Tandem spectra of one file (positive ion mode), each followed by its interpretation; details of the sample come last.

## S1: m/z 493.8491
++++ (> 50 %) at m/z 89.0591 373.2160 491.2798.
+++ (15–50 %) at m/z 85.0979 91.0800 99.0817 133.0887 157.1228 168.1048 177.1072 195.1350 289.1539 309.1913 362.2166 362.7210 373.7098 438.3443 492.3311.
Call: Fragments with one fitting formula: 89.0591 C4H9O2+. Possible markers: 89.0591 (polyethylene glycol unit). It comes off at 462 s.

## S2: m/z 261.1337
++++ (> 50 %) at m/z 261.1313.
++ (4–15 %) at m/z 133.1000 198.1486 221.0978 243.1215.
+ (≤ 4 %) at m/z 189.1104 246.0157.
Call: [M+Na]+ of C10H22O6; best candidate, uncertain: pentaethylene glycol, OCCOCCOCCOCCOCCO. Another ion of the same compound would help confirm this. Confidence 0.68. It comes off at 559 s.
Peak assignments: 261.1313 C10H22NaO6+ (precursor) | 243.1215 C10H20NaO5+ loss of H2O | 189.1104 C9H17O4+ loss of CH5NaO2

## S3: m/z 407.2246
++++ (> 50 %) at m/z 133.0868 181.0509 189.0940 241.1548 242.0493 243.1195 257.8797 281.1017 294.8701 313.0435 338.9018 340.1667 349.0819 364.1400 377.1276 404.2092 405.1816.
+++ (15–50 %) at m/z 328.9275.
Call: Ion formula C17H36NaO9+; adduct and structure open. Another ion of the same compound would help confirm this. Some main peaks are unassigned, so the spectrum may be mixed. It comes off at 168 s.

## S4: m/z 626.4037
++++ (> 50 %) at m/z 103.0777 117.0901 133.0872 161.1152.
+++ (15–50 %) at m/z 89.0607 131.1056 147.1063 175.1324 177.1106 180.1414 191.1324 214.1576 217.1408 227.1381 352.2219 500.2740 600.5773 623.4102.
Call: Fragments with one fitting formula: 89.0607 C4H9O2+. Possible markers: 89.0607 (polyethylene glycol unit). It comes off at 329 s.

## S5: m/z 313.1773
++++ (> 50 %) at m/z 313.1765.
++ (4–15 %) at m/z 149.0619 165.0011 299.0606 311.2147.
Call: Ion formula C18H26NaO3+; adduct and structure open. Another ion of the same compound would help confirm this. It comes off at 431 s.

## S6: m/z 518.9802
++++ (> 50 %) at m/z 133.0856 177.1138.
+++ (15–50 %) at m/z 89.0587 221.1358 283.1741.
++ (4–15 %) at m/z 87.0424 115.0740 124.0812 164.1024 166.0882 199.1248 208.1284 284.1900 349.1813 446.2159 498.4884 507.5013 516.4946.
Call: Fragments with one fitting formula: 89.0587 C4H9O2+, 87.0424 C4H7O2+. Possible markers: 89.0587 (polyethylene glycol unit). It comes off at 230 s.

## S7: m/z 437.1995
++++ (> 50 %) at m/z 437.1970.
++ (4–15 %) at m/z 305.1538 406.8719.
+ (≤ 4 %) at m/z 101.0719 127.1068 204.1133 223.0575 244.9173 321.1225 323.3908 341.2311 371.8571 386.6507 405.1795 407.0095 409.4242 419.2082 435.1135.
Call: Mass differences fit C5H8O4 to 305.1538. Fragments with one fitting formula: 101.0719 C4H9N2O+. Tentative formulas, best first: C22H30KN4O3+ (45% of fragment height). It comes off at 126 s.

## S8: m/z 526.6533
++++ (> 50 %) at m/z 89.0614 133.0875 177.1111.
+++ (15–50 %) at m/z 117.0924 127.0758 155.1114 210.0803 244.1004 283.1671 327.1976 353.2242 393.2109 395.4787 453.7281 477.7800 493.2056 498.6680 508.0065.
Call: Fragments with one fitting formula: 89.0614 C4H9O2+. Possible markers: 89.0614 (polyethylene glycol unit). It comes off at 231 s.

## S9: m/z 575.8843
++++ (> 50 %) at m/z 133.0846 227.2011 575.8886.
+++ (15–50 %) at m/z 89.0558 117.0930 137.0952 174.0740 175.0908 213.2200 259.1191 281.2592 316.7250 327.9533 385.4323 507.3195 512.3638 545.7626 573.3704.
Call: Fragments with one fitting formula: 117.0930 C6H13O2+. It comes off at 389 s.

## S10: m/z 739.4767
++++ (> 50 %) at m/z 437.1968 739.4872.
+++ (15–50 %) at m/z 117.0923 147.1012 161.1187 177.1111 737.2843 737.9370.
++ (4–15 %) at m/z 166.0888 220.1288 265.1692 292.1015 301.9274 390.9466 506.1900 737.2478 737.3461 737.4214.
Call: Not annotated. It comes off at 312 s.

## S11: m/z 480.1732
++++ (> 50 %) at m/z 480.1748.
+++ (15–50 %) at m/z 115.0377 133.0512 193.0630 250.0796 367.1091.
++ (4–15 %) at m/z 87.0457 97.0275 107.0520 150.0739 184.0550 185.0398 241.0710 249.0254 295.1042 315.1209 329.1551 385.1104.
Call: Fragments with one fitting formula: 87.0457 C4H7O2+. It comes off at 155 s.

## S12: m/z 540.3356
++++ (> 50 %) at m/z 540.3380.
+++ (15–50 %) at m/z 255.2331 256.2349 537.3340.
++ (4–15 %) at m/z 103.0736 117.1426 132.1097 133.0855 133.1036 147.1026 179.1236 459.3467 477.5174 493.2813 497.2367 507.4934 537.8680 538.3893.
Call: Unknown. It comes off at 428 s.

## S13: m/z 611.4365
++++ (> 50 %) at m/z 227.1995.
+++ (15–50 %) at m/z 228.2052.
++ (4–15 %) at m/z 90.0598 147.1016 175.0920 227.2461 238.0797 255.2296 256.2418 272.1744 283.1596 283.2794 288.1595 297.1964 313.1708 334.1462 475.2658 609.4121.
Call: Ion formula probably C31H63O11+. Another ion of the same compound would help confirm this. Confidence 0.87. It comes off at 405 s.
Peak assignments: 255.2296 C16H31O2+ | 227.1995 C14H27O2+ | 147.1016 C7H15O3+

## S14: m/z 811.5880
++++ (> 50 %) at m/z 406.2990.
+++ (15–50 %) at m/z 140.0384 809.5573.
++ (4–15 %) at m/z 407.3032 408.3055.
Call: Ion formula probably C42H87N2O8S2+. Another ion of the same compound would help confirm this. Confidence 0.60. It comes off at 433 s.
Peak assignments: 140.0384 C3H10NO3S+

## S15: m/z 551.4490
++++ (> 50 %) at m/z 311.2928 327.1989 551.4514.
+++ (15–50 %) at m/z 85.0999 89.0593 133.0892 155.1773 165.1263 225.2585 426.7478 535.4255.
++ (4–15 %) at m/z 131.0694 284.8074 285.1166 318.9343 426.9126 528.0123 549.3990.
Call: Ion formula probably C30H63O8+. Another ion of the same compound would help confirm this. Some main peaks are unassigned, so the spectrum may be mixed. It comes off at 475 s.

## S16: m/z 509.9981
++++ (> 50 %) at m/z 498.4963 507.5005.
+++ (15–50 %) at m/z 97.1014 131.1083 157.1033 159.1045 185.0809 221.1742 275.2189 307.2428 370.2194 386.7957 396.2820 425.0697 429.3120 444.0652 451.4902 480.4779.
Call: Fragments with one fitting formula: 97.1014 C7H13+. It comes off at 379 s.

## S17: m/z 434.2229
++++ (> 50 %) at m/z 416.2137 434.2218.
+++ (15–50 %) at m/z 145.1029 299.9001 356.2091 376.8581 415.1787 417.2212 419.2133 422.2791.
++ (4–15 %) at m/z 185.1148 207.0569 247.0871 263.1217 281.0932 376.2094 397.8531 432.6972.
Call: Mass differences fit H2O to 416.2137. It comes off at 382 s.

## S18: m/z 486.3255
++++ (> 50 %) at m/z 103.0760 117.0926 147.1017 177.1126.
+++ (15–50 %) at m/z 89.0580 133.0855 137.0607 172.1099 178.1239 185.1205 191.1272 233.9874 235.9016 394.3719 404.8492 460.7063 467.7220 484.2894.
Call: Fragments with one fitting formula: 89.0580 C4H9O2+. Possible markers: 89.0580 (polyethylene glycol unit). Tentative formulas, best first: C22H48NO10+ (67% of fragment height). It comes off at 280 s.

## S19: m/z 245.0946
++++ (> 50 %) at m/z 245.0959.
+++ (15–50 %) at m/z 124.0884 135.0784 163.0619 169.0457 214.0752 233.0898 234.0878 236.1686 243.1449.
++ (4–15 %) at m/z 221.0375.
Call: Tentative formulas, best first: C13H13N2O3+ (54% of fragment height). It comes off at 312 s.

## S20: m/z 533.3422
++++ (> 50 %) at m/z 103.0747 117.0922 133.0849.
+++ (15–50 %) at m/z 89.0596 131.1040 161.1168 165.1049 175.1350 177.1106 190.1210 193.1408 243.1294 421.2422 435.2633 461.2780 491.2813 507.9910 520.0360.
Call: Fragments with one fitting formula: 89.0596 C4H9O2+. Possible markers: 89.0596 (polyethylene glycol unit). It comes off at 307 s.

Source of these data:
Sample origin: Homo sapiens
Instrument: maXis
Material: facial skin swab
Method: C18 reverse phase, ESI positive, maXis
Extract: ethanol-water 1:1
Clinical group: healthy
Title: Shiseido skin samples
